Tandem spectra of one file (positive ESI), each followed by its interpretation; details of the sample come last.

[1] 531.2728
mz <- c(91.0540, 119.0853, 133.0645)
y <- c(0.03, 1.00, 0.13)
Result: Ranked ion formulas (unconfirmed): C33H39O6+ (score 0.82, explains 100%). Top candidate: [M+H]+ of C33H38O6. Assuming C33H39O6+: fragments: 133.0645 C9H9O+, 119.0853 C9H11+. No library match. It comes off at 399 s.

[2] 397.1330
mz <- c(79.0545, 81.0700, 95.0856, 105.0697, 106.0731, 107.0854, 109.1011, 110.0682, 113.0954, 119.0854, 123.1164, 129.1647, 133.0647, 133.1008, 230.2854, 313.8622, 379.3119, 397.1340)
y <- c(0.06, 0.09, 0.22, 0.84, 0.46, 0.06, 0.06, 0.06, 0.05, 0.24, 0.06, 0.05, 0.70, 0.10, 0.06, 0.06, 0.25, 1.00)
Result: Low-mass fragments fit 133.1008 C10H13+, 123.1164 C9H15+, 119.0854 C9H11+, 109.1011 C8H13+, 107.0854 C8H11+, 105.0697 C8H9+, 95.0856 C7H11+, 81.0700 C6H9+, 79.0545 C6H7+. No formula scored well. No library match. It comes off at 412 s.

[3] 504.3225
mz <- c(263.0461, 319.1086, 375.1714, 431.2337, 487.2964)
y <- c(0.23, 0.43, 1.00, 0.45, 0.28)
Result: Tentatively CC(C)(C)c1cc2c(c(C(C)(C)C)c1)OP(=O)(O)Oc1c(cc(C(C)(C)C)cc1C(C)(C)C)C2 (C29H43O4P, [M+NH4]+). Estimated probability 0.63. It comes off at 403 s.
Chance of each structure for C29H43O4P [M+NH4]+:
- 63% CC(C)(C)c1cc2c(c(C(C)(C)C)c1)OP(=O)(O)Oc1c(cc(C(C)(C)C)cc1C(C)(C)C)C2
- 37% not listed
Annotated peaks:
- 263.0461: C13H12O4P+
- 319.1086: C17H20O4P+
- 375.1714: C21H28O4P+
- 431.2337: C25H36O4P+
- 487.2964: C29H44O4P+

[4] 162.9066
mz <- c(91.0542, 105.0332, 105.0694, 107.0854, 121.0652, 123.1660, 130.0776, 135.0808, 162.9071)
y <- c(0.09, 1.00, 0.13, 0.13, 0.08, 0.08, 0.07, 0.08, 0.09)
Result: No formula scored well. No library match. It comes off at 414 s.

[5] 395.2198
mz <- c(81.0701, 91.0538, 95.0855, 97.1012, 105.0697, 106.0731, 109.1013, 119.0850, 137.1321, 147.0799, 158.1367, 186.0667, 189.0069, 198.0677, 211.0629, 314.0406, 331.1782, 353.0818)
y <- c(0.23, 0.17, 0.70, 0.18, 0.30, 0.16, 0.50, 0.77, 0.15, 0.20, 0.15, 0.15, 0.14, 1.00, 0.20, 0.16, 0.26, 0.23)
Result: Low-mass fragments fit 137.1321 C10H17+, 119.0850 C9H11+, 109.1013 C8H13+, 105.0697 C8H9+, 97.1012 C7H13+, 95.0855 C7H11+, 91.0538 C7H7+, 81.0701 C6H9+. Often a marker: 91.0538 (benzyl or tropylium); isomers are possible. Ranked ion formulas (unconfirmed): C17H35N2O6S+ (score 0.12, explains 72%). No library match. It comes off at 402 s.

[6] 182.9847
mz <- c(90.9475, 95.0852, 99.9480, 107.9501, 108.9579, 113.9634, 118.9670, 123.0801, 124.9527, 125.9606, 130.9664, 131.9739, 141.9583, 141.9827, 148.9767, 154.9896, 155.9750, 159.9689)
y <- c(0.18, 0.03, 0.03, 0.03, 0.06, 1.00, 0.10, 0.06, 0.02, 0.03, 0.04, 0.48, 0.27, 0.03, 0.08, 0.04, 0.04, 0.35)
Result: Likely inorganic or metal-containing ion. Estimated probability 0.80. It comes off at 406 s.

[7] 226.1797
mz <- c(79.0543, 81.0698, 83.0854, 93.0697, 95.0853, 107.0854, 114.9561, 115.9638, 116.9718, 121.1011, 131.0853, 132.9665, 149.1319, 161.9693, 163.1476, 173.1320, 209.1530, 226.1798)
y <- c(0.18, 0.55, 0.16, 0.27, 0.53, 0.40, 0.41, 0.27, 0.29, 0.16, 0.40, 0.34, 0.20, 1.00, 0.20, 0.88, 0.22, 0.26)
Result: Best ion formula, uncertain: C13H24NO2+. Estimated probability 0.88. It comes off at 398 s.
Annotated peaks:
- 79.0543: C6H7+
- 81.0698: C6H9+
- 83.0854: C6H11+
- 93.0697: C7H9+
- 95.0853: C7H11+
- 107.0854: C8H11+
- 121.1011: C9H13+
- 131.0853: C10H11+
- 149.1319: C11H17+
- 163.1476: C12H19+
- 173.1320: C13H17+
- 209.1530: C13H21O2+
- 226.1798: C13H24NO2+ precursor

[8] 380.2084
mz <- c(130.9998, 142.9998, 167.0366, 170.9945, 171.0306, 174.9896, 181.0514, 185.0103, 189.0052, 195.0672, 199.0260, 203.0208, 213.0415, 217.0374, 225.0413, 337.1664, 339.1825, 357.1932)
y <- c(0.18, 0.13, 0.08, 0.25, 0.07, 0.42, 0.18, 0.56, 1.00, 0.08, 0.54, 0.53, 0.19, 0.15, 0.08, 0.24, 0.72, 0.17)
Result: Likely metal adduct ion. Estimated probability 0.87. It comes off at 408 s.

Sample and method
Source: Homo sapiens
Mass spectrometer: Q Exactive
Preparation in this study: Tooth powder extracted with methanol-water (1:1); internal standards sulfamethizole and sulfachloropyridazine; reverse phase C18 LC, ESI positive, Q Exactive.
Extract: methanol-water (1:1)
Method: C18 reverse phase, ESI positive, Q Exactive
Material: tooth powder
Clinical group: no disease reported
Title: phase2 1000 teeth
